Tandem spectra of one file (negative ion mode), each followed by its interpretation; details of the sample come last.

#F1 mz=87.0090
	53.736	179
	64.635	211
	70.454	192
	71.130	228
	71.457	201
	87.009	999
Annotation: Composition C3H3O3-; not identified further. This scan alone may not settle the call. Some main peaks are unassigned, so the spectrum may be mixed. tR 9.8 min. Collision energy 40.

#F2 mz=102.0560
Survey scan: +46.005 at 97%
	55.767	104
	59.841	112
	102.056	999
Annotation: Composition C4H8NO2-; not identified further. This scan alone may not settle the call. tR 9.8 min. Collision energy 40.

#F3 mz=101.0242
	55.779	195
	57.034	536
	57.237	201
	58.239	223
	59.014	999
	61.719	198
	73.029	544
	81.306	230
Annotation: Composition C4H5O3-; not identified further. tR 9.8 min. Collision energy 40.
Annotated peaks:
- 73.029 C3H5O2- (CO lost)
- 59.014 C2H3O2- (C2H2O lost)
- 57.034 C3H5O- (CO2 lost)

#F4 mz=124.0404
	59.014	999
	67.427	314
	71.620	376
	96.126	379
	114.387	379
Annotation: Composition C6H6NO2-; not identified further. This scan alone may not settle the call. Some main peaks are unassigned, so the spectrum may be mixed. tR 9.8 min. Collision energy 40.

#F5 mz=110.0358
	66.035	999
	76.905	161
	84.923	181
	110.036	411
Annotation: Likely formula C4H5N3O ([M-H]-, ion C4H4N3O-). The spectrum may be mixed. tR 9.8 min. Collision energy 40.

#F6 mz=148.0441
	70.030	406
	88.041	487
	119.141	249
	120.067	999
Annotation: Composition C5H10NO2S-; not identified further. Some main peaks are unassigned, so the spectrum may be mixed. tR 9.8 min. Collision energy 40.

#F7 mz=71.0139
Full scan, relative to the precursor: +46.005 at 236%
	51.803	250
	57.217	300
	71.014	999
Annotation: Composition C3H3O2-; not identified further. May be an in-source fragment. tR 9.9 min. Collision energy 40.

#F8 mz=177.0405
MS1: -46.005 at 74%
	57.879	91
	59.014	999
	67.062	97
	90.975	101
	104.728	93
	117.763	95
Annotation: Composition C6H9O6-; not identified further. tR 9.9 min. Collision energy 40.
Annotated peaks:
- 59.014 C2H3O2- (C4H6O4 lost)

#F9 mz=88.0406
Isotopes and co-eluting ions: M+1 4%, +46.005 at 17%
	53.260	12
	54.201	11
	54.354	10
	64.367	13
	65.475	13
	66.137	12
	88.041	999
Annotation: Composition C3H6NO2-; not identified further. May be an in-source fragment. tR 9.9 min. Collision energy 40.

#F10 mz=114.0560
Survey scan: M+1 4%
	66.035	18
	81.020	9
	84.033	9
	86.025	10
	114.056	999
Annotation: Likely formula C5H9NO2 ([M-H]-, ion C5H8NO2-). tR 9.9 min. Collision energy 40.
Chance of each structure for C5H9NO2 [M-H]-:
- Pleurocybellaziridin, CC1(C)NC1C(=O)O (0.06)
- N-Allylglycine, C=CCNCC(=O)O (0.04)
- something else (0.90)
Annotated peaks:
- 114.056 C5H8NO2- precursor
- 86.025 C3H4NO2- (C2H4 lost)
- 66.035 C4H4N- (CH4O2 lost)

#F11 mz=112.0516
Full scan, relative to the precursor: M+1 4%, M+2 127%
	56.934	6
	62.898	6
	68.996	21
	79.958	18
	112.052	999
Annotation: Tentative composition C4H6N3O-. tR 9.9 min. Collision energy 40.

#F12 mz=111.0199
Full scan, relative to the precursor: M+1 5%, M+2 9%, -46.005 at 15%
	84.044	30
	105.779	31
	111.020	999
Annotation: Tentative composition C4H3N2O2-. This scan alone may not settle the call. tR 9.9 min. Collision energy 40.

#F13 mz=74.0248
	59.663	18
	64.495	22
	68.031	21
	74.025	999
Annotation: Tentative composition C2H4NO2-. May be an in-source fragment. tR 9.9 min. Collision energy 40.

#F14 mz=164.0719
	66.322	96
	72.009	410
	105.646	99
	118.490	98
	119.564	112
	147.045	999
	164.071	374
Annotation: [M-H]- of C9H11NO2; best candidate, uncertain: Phenylalanine, NC(Cc1ccccc1)C(=O)O. Likely class: Carboxylic acids and derivatives. tR 10.0 min. Collision energy 40.
Chance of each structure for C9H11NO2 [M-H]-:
- Phenylalanine, NC(Cc1ccccc1)C(=O)O (0.66)
- something else (0.34)
Annotated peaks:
- 164.071 C9H10NO2- precursor
- 147.045 C9H7O2- (NH3 lost)
- 72.009 C2H2NO2- (C7H8 lost)

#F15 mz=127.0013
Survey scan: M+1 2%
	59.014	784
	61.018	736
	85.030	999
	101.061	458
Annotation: Composition C3H4NaO4-; not identified further. Another ion of the same compound would help confirm this. Some main peaks are unassigned, so the spectrum may be mixed. tR 10.0 min. Collision energy 40.

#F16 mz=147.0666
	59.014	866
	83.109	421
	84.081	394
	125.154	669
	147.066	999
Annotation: Tentative composition C6H11O4-. tR 10.1 min. Collision energy 40.

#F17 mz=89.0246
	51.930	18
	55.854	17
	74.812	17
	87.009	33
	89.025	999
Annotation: Tentative composition C3H5O3-. This scan alone may not settle the call. tR 10.1 min. Collision energy 40.

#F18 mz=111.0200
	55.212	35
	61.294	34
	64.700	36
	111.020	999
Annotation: Composition C4H3N2O2-; not identified further. This scan alone may not settle the call. tR 10.1 min. Collision energy 40.

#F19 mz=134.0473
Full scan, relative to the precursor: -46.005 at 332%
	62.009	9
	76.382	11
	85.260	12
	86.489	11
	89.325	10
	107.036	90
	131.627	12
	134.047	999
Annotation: Composition C5H4N5-; not identified further. This scan alone may not settle the call. tR 10.1 min. Collision energy 40.
Annotated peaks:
- 134.047 C5H4N5- precursor
- 107.036 C4H3N4- (HCN lost)

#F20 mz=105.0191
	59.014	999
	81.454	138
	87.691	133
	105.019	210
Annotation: Composition C3H5O4-; not identified further. This scan alone may not settle the call. tR 10.4 min. Collision energy 40.
Annotated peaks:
- 105.019 C3H5O4- precursor
- 59.014 C2H3O2- (CH2O2 lost)

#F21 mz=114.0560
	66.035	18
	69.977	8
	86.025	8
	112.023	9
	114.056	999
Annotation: Likely formula C5H9NO2 ([M-H]-, ion C5H8NO2-). tR 10.5 min. Collision energy 40.
Chance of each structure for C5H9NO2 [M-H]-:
- N-Allylglycine, C=CCNCC(=O)O (0.09)
- Pleurocybellaziridin, CC1(C)NC1C(=O)O (0.07)
- something else (0.84)
Annotated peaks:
- 114.056 C5H8NO2- precursor
- 86.025 C3H4NO2- (C2H4 lost)
- 66.035 C4H4N- (CH4O2 lost)

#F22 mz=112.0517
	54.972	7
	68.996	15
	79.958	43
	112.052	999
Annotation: Tentative composition C4H6N3O-. tR 10.5 min. Collision energy 40.

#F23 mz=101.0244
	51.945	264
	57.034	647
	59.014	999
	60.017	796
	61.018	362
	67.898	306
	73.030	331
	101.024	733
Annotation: Composition C4H5O3-; not identified further. This scan alone may not settle the call. tR 10.6 min. Collision energy 40.
Annotated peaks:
- 101.024 C4H5O3- precursor
- 73.030 C3H5O2- (CO lost)
- 59.014 C2H3O2- (C2H2O lost)
- 57.034 C3H5O- (CO2 lost)

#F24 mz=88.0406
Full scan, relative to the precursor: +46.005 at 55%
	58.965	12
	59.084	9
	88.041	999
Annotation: Tentative composition C3H6NO2-. May be an in-source fragment. tR 10.7 min. Collision energy 40.

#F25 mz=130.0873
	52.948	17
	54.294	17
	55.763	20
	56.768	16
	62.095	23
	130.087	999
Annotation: Tentative composition C6H12NO2-. This scan alone may not settle the call. tR 10.7 min. Collision energy 40.

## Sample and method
Organism or sample type: Homo sapiens
Instrument: Thermo Q Exactive Plus Orbitrap
Study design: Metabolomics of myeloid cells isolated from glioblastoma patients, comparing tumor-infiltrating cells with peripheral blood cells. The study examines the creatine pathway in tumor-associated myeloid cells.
Clinical group: glioblastoma
Material: peripheral blood myeloid cells
This injection: chromatography: HILIC; Water''s Xbridge amide (100 x 3mm, 3.5 um); treatment: PBMC
Project: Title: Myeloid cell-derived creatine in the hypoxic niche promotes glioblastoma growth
